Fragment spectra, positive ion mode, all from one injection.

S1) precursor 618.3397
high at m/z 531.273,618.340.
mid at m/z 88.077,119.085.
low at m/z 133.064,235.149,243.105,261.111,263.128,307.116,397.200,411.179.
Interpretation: Fragments with one fitting formula: 88.077 C4H10NO+. Formula candidates: C30H53NO10P+, score 0.16; C37H48NO7+, score 0.15. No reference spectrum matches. Observed at 134 s.

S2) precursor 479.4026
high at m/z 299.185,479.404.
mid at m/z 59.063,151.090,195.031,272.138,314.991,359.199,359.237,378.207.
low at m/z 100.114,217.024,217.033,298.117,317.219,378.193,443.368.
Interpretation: The ion is C25H55N2O6+. Another ion of the same compound would help confirm this. Observed at 136 s.

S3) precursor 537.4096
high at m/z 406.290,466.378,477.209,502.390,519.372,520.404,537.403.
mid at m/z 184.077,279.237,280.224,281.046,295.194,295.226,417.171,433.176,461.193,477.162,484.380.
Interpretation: Ion formula probably C30H58NaO6+. Observed at 136 s.

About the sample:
Species: Homo sapiens
Sample metadata: method: positive mode QTOF; clinical group: healthy control; material: fasted plasma
Dataset: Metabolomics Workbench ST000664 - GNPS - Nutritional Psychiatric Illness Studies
